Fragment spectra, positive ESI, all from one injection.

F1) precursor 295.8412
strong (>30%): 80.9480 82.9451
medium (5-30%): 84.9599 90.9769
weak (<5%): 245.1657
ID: Reads as inorganic or metal-containing ion. Estimated probability 0.80. RT = 0.8 min

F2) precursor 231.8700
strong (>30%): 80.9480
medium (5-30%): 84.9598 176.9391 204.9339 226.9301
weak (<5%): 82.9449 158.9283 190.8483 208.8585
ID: Reads as inorganic or metal-containing ion. Estimated probability 0.80. RT = 0.8 min

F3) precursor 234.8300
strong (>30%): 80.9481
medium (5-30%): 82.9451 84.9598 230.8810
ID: Reads as inorganic or metal-containing ion. Estimated probability 0.80. RT = 0.8 min

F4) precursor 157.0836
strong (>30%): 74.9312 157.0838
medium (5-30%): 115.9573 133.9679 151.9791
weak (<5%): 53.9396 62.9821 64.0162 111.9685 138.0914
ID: Ion formula probably C6H14NaO3+. A better scan would help confirm this. Some main peaks are unassigned, so the spectrum may be mixed. RT = 0.9 min

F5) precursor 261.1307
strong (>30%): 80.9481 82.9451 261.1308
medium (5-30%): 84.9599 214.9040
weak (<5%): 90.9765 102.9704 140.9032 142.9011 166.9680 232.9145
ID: Reads as inorganic or metal-containing ion. Estimated probability 0.80. RT = 0.9 min

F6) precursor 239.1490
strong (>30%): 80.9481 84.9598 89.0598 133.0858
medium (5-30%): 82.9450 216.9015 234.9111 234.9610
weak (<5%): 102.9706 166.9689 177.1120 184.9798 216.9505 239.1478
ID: Ion formula C10H23O6+; adduct and structure open. A better scan would help confirm this. RT = 0.9 min

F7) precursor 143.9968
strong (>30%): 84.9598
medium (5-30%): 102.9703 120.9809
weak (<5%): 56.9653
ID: Reads as inorganic or metal-containing ion. Estimated probability 0.80. RT = 0.9 min

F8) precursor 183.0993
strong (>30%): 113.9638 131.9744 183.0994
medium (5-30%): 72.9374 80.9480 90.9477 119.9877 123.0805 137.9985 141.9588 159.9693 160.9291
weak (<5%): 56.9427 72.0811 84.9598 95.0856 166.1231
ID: Reads as inorganic or metal-containing ion. Estimated probability 0.80. RT = 0.9 min

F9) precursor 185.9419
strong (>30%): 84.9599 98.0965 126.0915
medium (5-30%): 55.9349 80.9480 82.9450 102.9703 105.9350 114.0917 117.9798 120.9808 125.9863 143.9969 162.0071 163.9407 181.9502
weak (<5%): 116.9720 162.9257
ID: Reads as inorganic or metal-containing ion. Estimated probability 0.80. RT = 0.9 min

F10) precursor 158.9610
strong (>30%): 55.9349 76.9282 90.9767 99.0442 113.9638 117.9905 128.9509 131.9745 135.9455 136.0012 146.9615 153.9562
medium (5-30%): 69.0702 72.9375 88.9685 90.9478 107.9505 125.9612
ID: Reads as inorganic or metal-containing ion. Estimated probability 0.65. RT = 0.9 min

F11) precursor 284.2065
strong (>30%): 89.0599 [C4H9O2+] 133.0861 [C6H13O3+] 239.1491 [C10H23O6+]
medium (5-30%): 80.9481 177.1123 240.1525
weak (<5%): 74.9312 82.9452 90.9768 151.0968 [C6H15O4+] 195.1231 [C8H19O5+]
ID: Likely formula C12H26O6 ([M+NH4]+, ion C12H30NO6+). Estimated probability 0.82. RT = 0.9 min.
Structure candidates for C12H26O6 [M+NH4]+, most likely first: 3,6,9,12,15-Pentaoxaheptadecan-1-ol, CCOCCOCCOCCOCCOCCO: 28%; other: 72%

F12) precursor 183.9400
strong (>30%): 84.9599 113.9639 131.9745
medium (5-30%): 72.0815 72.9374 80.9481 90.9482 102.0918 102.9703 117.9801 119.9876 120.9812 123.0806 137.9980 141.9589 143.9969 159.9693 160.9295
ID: Reads as inorganic or metal-containing ion. Estimated probability 0.80. RT = 1.0 min

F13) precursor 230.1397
strong (>30%): 230.1399 [precursor]
medium (5-30%): 81.0701 [C6H9+] 82.9450 84.9599 90.0914 [C4H12NO+] 98.0965 [C6H12N+] 102.9704 124.0872 130.1229 [C7H16NO+] 224.9329
weak (<5%): 80.9481 82.0653 [C5H8N+] 114.0914 [C6H12NO+] 115.0947 156.0656 [C7H10NO3+] 188.0595 208.0591 225.9348
ID: Ion formula C11H20NO4+; adduct and structure open. A better scan would help confirm this. Estimated probability 0.96. RT = 1.0 min

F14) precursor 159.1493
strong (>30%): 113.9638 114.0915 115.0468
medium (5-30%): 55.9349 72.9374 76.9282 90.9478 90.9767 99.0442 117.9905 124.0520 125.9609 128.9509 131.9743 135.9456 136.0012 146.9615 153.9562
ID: Likely formula C8H18N2O ([M+H]+, ion C8H19N2O+). Some main peaks are unassigned, so the spectrum may be mixed. RT = 1.0 min

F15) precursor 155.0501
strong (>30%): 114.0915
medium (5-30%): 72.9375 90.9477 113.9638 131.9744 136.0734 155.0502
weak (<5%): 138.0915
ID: Ion formula C6H12NaOS+; adduct and structure open. Another ion of the same compound would help confirm this. Some main peaks are unassigned, so the spectrum may be mixed. RT = 1.0 min

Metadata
Source given for the study: environmental samples
Acquired on: Q Exactive
Preparation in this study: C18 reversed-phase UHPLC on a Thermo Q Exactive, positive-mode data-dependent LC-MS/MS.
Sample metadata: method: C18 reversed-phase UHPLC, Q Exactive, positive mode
Dataset: EMP 500 Metabolomics
